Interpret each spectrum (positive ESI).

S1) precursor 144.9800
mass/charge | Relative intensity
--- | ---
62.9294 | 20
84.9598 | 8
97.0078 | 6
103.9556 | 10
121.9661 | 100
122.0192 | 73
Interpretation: Reads as inorganic or metal-containing ion. RT 5.9 min.

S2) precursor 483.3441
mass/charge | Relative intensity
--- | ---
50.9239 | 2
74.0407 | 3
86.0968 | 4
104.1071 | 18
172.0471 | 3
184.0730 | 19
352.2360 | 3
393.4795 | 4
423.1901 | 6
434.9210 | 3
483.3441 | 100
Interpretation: Low-mass fragments fit 104.1071 C5H14NO+, 86.0968 C5H12N+. Possible markers: 104.1071 (choline). Formula: undetermined. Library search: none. RT 5.9 min.

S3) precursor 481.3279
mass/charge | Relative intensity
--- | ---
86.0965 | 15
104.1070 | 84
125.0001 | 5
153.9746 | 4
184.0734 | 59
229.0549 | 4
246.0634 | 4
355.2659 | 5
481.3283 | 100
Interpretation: Low-mass fragments fit 104.1070 C5H14NO+, 86.0965 C5H12N+. Possible markers: 104.1070 (choline). Formula: undetermined. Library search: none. RT 5.9 min.

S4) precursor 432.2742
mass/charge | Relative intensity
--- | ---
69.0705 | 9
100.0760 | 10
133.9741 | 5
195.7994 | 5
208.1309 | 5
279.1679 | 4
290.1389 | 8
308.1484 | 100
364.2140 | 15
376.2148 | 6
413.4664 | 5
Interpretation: Tentative composition C25H38NO5+. RT 6.0 min.
Fragment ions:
  69.0705 = C5H9+
  100.0760 = C5H10NO+
  290.1389 = C16H20NO4+
  308.1484 = C16H22NO5+

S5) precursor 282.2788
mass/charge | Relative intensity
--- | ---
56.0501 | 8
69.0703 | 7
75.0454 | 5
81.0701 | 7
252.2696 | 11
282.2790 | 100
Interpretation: Ion formula C18H36NO+; adduct and structure open. RT 6.0 min.
Fragment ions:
  56.0501 = C3H6N+
  69.0703 = C5H9+
  81.0701 = C6H9+
  282.2790 = C18H36NO+ precursor

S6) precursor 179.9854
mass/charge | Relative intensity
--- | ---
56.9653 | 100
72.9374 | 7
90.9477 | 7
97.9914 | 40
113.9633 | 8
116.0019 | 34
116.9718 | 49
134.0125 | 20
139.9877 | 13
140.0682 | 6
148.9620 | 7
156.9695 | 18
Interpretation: Reads as inorganic or metal-containing ion. RT 6.1 min.

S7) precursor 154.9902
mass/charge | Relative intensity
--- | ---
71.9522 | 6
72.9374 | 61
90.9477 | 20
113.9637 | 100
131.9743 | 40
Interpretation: Reads as inorganic or metal-containing ion. RT 6.1 min.

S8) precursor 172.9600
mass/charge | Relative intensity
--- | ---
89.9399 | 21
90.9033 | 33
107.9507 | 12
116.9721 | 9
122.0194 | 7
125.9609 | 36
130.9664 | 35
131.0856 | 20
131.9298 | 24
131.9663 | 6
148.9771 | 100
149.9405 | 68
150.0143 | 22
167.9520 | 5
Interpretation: Reads as inorganic or metal-containing ion. RT 6.2 min.

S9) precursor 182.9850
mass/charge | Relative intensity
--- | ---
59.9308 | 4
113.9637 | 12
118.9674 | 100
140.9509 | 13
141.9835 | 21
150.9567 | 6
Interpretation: Reads as inorganic or metal-containing ion. RT 6.2 min.

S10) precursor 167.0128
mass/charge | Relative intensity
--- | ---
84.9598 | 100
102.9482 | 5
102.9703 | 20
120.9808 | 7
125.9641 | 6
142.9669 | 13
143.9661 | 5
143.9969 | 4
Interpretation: Reads as inorganic or metal-containing ion. RT 6.2 min.

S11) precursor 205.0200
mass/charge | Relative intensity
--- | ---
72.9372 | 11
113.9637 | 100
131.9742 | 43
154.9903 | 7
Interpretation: Reads as inorganic or metal-containing ion. RT 6.3 min.

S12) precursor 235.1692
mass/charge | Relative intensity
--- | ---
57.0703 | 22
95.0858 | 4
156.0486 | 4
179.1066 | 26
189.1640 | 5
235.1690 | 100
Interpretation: Tentatively 3,5-Ditert-butyl-4-hydroxybenzaldehyde, CC(C)(C)c1cc(C=O)cc(C(C)(C)C)c1O (C15H22O2, [M+H]+). RT 6.3 min.
Structure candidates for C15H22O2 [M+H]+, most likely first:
  3,5-Ditert-butyl-4-hydroxybenzaldehyde, CC(C)(C)c1cc(C=O)cc(C(C)(C)C)c1O, p=0.66
  3,5-Di-tert-butylsalicylaldehyde, CC(C)(C)c1cc(C=O)c(O)c(C(C)(C)C)c1, p=0.06
  none of these, p=0.28
Fragment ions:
  57.0703 = C4H9+
  95.0858 = C7H11+
  179.1066 = C11H15O2+ (loss of C4H8)
  189.1640 = C14H21+ (loss of CH2O2)
  235.1690 = C15H23O2+ precursor

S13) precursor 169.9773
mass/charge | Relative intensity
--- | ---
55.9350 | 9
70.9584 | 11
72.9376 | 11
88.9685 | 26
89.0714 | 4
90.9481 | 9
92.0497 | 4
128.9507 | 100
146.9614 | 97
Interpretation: Reads as inorganic or metal-containing ion. RT 6.3 min.

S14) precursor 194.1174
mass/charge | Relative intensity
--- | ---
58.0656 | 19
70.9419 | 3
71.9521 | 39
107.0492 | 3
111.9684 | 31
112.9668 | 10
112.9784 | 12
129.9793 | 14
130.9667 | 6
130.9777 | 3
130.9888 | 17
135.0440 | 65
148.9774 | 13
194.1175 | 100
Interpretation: Likely formula C11H16NO2 ([M]+, ion C11H16NO2+). RT 6.4 min.

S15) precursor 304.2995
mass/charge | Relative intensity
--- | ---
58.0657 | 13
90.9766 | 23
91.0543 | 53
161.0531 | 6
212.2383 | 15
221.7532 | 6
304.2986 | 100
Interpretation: [M]+ of C21H38N; probably Benzododecinium, CCCCCCCCCCCC[N+](C)(C)Cc1ccccc1 or a near isomer. A better scan would help confirm this. RT 6.4 min.
Structure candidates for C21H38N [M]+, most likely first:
  Benzododecinium, CCCCCCCCCCCC[N+](C)(C)Cc1ccccc1, p=0.87
  none of these, p=0.13
Fragment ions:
  58.0657 = C3H8N+
  91.0543 = C7H7+
  304.2986 = C21H38N+ precursor

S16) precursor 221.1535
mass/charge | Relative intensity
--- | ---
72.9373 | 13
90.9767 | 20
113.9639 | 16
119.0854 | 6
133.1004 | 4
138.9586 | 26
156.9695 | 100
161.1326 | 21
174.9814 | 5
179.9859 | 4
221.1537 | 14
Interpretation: Tentative composition C14H21O2+. Much of the strong signal is not assigned to this ion. RT 6.4 min.

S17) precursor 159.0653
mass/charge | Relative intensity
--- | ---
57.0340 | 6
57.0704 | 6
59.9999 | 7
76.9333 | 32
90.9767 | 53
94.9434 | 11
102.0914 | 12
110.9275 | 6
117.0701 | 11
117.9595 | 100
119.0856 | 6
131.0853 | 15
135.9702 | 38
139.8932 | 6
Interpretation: Reads as inorganic or metal-containing ion. A better scan would help confirm this. RT 6.4 min.

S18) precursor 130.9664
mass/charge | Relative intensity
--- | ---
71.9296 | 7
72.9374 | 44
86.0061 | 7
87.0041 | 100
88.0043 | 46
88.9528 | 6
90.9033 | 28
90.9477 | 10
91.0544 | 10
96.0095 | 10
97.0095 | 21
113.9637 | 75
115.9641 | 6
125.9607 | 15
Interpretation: Reads as inorganic or metal-containing ion. A better scan would help confirm this. RT 6.4 min.

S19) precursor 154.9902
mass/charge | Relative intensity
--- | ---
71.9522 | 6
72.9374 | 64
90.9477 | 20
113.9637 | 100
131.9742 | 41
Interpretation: Reads as inorganic or metal-containing ion. RT 6.5 min.

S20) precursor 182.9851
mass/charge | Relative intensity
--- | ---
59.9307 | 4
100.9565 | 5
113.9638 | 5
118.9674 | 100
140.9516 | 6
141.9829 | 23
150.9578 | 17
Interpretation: Reads as inorganic or metal-containing ion. RT 6.6 min.

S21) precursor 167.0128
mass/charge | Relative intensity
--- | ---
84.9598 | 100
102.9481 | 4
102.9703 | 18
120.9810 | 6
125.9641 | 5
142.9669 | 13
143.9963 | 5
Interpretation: Reads as inorganic or metal-containing ion. RT 6.6 min.

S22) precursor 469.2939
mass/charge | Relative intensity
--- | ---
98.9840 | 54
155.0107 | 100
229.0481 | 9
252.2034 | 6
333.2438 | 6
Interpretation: Tentatively the lipid LPG O-16:1 (C22H45O8P, [M+H]+). RT 6.6 min.
Fragment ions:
  98.9840 = H4O4P+
  155.0107 = C3H8O5P+

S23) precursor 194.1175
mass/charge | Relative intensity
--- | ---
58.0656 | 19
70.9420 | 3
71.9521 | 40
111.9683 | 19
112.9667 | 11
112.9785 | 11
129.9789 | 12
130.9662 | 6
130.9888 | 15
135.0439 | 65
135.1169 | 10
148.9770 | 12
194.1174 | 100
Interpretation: Likely formula C11H16NO2 ([M]+, ion C11H16NO2+). RT 6.7 min.

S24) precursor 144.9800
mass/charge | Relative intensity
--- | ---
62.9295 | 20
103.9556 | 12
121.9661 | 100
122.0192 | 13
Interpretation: Reads as inorganic or metal-containing ion. RT 6.7 min.

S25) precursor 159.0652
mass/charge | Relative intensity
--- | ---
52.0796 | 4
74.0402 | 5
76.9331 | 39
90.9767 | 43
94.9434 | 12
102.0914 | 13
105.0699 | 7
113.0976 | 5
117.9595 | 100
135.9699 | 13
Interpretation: Reads as inorganic or metal-containing ion. A better scan would help confirm this. RT 6.7 min.

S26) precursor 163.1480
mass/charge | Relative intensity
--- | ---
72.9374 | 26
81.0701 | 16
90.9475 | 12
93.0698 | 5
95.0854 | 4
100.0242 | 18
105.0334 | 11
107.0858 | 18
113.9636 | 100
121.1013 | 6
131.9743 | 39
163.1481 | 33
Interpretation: Tentative composition C12H19+. Much of the strong signal is not assigned to this ion. RT 6.8 min.

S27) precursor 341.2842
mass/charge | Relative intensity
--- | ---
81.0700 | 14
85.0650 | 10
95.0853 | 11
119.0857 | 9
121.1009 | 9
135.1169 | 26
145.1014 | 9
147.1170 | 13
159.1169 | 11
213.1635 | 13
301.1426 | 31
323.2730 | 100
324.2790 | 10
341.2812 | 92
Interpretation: Mass differences fit H2O to 323.2730. Low-mass fragments fit 159.1169 C12H15+, 147.1170 C11H15+, 145.1014 C11H13+, 135.1169 C10H15+, 121.1009 C9H13+, 119.0857 C9H11+, 95.0853 C7H11+, 85.0650 C5H9O+, 81.0700 C6H9+. Formula: undetermined. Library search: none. RT 6.8 min.

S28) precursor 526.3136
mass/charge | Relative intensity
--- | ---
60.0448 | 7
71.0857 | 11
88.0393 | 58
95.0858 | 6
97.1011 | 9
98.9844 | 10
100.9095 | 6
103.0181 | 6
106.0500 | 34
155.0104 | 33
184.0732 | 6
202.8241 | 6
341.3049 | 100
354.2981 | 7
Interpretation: Tentatively the lipid LPS 18:0 (C24H48NO9P, [M+H]+). RT 6.8 min.
Fragment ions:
  60.0448 = C2H6NO+
  71.0857 = C5H11+
  88.0393 = C3H6NO2+
  95.0858 = C7H11+
  97.1011 = C7H13+
  98.9844 = H4O4P+
  106.0500 = C3H8NO3+
  155.0104 = C3H8O5P+
  184.0732 = C5H15NO4P+
  341.3049 = C21H41O3+

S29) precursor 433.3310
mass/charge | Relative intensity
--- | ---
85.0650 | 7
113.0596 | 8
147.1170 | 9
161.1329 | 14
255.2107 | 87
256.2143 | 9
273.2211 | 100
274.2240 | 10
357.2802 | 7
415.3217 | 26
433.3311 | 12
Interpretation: Tentatively Barbourgenin, CC1C2C(CC3C4CCC5CC(O)CCC5(C)C4CCC32C)OC12CCC(CO)CO2 or a related isomer (C27H44O4, [M+H]+). RT 6.8 min.
Fragment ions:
  85.0650 = C5H9O+
  113.0596 = C6H9O2+
  147.1170 = C11H15+
  161.1329 = C12H17+
  255.2107 = C19H27+
  273.2211 = C19H29O+
  415.3217 = C27H43O3+ (loss of H2O)
  433.3311 = C27H45O4+ precursor

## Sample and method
Species: Rattus norvegicus
Mass spectrometer: Q Exactive
Material: cecum
Method: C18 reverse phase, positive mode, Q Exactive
Setting: site MI
Extract: 50% MeOH
Title: CMI - SEED - Cecum Metabolomics
